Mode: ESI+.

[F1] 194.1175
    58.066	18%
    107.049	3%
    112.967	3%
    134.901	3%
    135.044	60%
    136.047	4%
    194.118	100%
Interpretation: [M]+ of C11H16NO2; best candidate, uncertain: (4-carboxyphenyl)methyl-trimethylazanium, C[N+](C)(C)Cc1ccc(C(=O)O)cc1. RT 505 s.
Ranked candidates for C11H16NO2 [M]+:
(4-carboxyphenyl)methyl-trimethylazanium, C[N+](C)(C)Cc1ccc(C(=O)O)cc1: 57%
(3-carboxyphenyl)methyl-trimethylazanium, C[N+](C)(C)Cc1cccc(C(=O)O)c1: 6%
none of these: 37%
Peaks:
194.118: C11H16NO2+ (precursor)
135.044: C8H7O2+
107.049: C7H7O+
58.066: C3H8N+

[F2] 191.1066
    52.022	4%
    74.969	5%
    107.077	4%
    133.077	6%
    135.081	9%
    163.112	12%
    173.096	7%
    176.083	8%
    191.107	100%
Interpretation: Ion C12H15O2+, likely [M+H]+ of C12H14O2; structure open. RT 506 s.
Peaks:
191.107: C12H15O2+ (precursor)
176.083: C11H12O2+•
173.096: C12H13O+
163.112: C11H15O+
135.081: C9H11O+

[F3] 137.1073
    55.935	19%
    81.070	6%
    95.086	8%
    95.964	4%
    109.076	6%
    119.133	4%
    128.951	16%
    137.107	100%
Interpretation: Best ion formula, uncertain: C8H13N2+. RT 508 s.

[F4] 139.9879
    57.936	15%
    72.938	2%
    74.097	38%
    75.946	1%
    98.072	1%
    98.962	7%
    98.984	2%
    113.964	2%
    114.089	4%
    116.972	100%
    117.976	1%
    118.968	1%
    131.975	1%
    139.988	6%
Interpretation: Reads as inorganic or metal-containing ion. This scan alone may not settle the call. RT 509 s.

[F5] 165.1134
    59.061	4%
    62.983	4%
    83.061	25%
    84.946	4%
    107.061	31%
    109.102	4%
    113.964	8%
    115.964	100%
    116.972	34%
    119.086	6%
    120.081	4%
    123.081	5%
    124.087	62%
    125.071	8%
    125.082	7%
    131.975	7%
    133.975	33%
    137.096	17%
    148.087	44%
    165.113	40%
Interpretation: Best ion formula, uncertain: C8H13N4+. RT 510 s.

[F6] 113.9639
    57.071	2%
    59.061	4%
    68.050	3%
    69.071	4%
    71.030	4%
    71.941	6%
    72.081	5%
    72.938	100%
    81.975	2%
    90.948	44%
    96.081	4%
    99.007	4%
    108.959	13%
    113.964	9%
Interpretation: Likely iron adduct ion: FeC2H4NO+. RT 510 s.

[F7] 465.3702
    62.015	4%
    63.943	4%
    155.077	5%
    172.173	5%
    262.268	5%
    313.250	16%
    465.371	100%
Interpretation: Ion C30H50NaO2+, likely [M+Na]+ of C30H50O2; structure open. RT 511 s.
Ranked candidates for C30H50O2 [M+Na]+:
Betulin, C=C(C)C1CCC2(CO)CCC3(C)C(CCC4C5(C)CCC(O)C(C)(C)C5CCC43C)C12: 30%
Uvaol, CC1CCC2(CO)CCC3(C)C(=CCC4C5(C)CCC(O)C(C)(C)C5CCC43C)C2C1C: 4%
none of these: 66%
Peaks:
465.371: C30H50NaO2+ (precursor)
313.250: C20H34NaO+

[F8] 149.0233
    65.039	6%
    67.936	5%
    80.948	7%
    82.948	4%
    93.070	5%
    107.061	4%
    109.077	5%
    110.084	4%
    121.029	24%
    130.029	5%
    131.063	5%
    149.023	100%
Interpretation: Composition C8H5O3+; not identified further. RT 512 s.

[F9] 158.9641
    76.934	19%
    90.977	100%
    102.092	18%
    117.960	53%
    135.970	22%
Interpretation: Reads as inorganic or metal-containing ion. RT 512 s.

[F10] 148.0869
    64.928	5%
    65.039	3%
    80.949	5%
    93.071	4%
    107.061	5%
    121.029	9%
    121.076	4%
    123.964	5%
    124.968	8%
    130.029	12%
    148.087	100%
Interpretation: Best ion formula, uncertain: C8H10N3+. RT 513 s.

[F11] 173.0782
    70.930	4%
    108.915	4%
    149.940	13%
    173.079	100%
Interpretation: Reads as inorganic or metal-containing ion. This scan alone may not settle the call. RT 517 s.

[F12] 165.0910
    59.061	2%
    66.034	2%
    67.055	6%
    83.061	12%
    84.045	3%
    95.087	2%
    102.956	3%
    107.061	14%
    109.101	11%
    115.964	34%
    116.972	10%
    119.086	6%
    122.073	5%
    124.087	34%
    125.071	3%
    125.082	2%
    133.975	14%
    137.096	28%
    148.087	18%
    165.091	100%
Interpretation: Best ion formula, uncertain: C10H13O2+. RT 521 s.

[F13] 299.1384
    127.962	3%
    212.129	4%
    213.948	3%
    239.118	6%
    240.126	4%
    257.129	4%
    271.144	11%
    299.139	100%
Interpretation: Best ion formula, uncertain: C17H19N2O3+. This scan alone may not settle the call. RT 523 s.
Peaks:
299.139: C17H19N2O3+ (precursor)
271.144: C16H19N2O2+
257.129: C15H17N2O2+
240.126: C15H16N2O+•
239.118: C15H15N2O+

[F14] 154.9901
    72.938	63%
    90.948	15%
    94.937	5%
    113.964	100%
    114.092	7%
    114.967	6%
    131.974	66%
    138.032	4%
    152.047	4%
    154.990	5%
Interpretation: Reads as inorganic or metal-containing ion. RT 525 s.

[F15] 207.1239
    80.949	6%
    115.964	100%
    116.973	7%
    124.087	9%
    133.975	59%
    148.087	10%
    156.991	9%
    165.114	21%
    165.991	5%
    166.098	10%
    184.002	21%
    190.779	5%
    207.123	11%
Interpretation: Composition C10H15N4O+; not identified further. This scan alone may not settle the call. Much of the strong signal is not assigned to this ion. RT 528 s.

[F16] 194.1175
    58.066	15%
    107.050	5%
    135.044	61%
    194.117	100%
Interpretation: [M]+ of C11H16NO2; best candidate, uncertain: (4-carboxyphenyl)methyl-trimethylazanium, C[N+](C)(C)Cc1ccc(C(=O)O)cc1. RT 535 s.
Ranked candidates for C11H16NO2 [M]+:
(4-carboxyphenyl)methyl-trimethylazanium, C[N+](C)(C)Cc1ccc(C(=O)O)cc1: 58%
(3-carboxyphenyl)methyl-trimethylazanium, C[N+](C)(C)Cc1cccc(C(=O)O)c1: 6%
none of these: 36%
Peaks:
194.117: C11H16NO2+ (precursor)
135.044: C8H7O2+
107.050: C7H7O+
58.066: C3H8N+

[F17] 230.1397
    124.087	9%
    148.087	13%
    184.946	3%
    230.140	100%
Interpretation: Best ion formula, uncertain: C12H16N5+. RT 537 s.
Peaks:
230.140: C12H16N5+ (precursor)
148.087: C8H10N3+
124.087: C6H10N3+

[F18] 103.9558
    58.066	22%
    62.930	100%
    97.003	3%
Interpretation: Reads as inorganic or metal-containing ion. This scan alone may not settle the call. RT 537 s.

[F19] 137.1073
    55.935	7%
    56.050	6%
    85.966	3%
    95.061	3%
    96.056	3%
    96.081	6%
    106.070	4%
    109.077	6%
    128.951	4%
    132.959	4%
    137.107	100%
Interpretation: Best ion formula, uncertain: C8H13N2+. RT 538 s.

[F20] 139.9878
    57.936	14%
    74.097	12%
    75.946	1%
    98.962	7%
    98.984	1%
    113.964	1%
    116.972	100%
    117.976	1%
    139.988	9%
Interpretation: Likely nickel adduct ion: NiC4H6N2+. RT 539 s.

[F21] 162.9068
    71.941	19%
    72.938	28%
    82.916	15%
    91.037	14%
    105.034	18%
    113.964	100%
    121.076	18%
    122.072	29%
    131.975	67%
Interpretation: Reads as inorganic or metal-containing ion. RT 540 s.

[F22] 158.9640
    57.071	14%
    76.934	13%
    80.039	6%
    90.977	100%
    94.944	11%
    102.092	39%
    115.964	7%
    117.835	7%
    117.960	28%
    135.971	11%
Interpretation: Reads as inorganic or metal-containing ion. This scan alone may not settle the call. RT 543 s.

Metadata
Organism or sample type: Rattus norvegicus
Mass spectrometer: Q Exactive
Sample: latitude and longitude as deposited: 42.06 N, 87.67 W; strain: Sprague Dawley; extract: methanol-water methanol-water (1:1); material: feces; treatment: control diet; sleep: sleep deprivation; time: time point 4; method: C18 reverse phase, positive mode, Q Exactive
Project: ONR Primary - Stool and Plasma
Tags: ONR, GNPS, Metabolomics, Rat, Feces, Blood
